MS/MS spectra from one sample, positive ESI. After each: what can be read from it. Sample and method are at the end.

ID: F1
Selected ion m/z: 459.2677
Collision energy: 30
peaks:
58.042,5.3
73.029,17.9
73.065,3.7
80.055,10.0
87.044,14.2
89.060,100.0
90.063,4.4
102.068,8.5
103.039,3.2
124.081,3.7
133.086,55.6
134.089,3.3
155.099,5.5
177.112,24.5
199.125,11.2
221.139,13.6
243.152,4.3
Small ions: 89.060 C4H9O2+, 87.044 C4H7O2+, 73.029 C3H5O2+. The spectrum may be mixed. Retention 503 s.

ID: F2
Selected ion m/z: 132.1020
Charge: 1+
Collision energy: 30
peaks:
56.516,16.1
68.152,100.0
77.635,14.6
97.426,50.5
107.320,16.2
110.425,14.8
The ion is C6H14NO2+. A better scan would help confirm this. Some main peaks are unassigned, so the spectrum may be mixed. Retention 503 s.

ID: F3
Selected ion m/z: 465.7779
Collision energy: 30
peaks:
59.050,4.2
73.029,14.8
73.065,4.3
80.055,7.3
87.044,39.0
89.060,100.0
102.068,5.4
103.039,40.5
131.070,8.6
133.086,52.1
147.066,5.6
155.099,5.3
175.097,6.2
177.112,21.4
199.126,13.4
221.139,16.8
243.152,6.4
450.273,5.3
Likely multiply charged ion. This ion alone may not settle the call. Confidence 0.90. Retention 504 s.

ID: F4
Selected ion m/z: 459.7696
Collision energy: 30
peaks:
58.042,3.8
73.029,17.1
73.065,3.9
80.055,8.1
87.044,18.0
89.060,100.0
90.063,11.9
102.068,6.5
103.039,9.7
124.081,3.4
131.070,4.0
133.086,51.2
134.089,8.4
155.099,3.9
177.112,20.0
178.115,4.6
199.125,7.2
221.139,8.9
Small ions: 103.039 C4H7O3+, 89.060 C4H9O2+, 87.044 C4H7O2+, 73.029 C3H5O2+. The spectrum may be mixed. Retention 504 s.

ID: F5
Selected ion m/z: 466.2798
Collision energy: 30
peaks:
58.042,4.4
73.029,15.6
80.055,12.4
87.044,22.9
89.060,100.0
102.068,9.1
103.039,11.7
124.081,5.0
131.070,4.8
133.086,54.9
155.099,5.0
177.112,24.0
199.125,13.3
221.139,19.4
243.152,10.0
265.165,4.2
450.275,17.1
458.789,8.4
Small ions: 103.039 C4H7O3+, 89.060 C4H9O2+, 87.044 C4H7O2+, 73.029 C3H5O2+. Ranked ion formulas (unconfirmed): C25H40NO7+, score 0.47. The spectrum may be mixed. Retention 505 s.

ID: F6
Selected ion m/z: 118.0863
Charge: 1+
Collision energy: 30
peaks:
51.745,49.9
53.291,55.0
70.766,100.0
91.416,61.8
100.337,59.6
Best ion formula, uncertain: C5H12NO2+. A better scan would help confirm this. Some main peaks are unassigned, so the spectrum may be mixed. Retention 505 s.

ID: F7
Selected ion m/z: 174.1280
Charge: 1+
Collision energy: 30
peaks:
87.044,3.5
106.065,1.5 [C7H8N+]
118.065,7.4 [C8H8N+]
128.071,1.8
132.081,17.6 [C9H10N+]
144.081,1.6 [C10H10N+]
145.089,2.9 [C10H11N+•]
146.061,4.0
158.098,2.1
159.104,4.8 [C11H13N+•]
174.128,100.0 [C12H16N+ (precursor)]
Likely 2,2,4-Trimethyl-1,2-dihydroquinoline, CC1=CC(C)(C)Nc2ccccc21 or a close isomer (C12H15N, [M+H]+). Confidence 0.71. Retention 505 s.
Structure candidates for C12H15N [M+H]+, most likely first: 2,2,4-Trimethyl-1,2-dihydroquinoline, CC1=CC(C)(C)Nc2ccccc21 0.42; other 0.58

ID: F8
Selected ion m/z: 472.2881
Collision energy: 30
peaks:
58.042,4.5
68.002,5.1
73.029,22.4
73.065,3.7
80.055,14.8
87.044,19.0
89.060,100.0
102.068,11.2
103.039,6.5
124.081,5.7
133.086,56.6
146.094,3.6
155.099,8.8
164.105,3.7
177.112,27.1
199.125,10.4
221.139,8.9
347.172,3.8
Likely multiply charged ion. This ion alone may not settle the call. Confidence 0.90. Retention 506 s.

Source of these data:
Instrument: Thermo Scientific Q Exactive Plus
Accession: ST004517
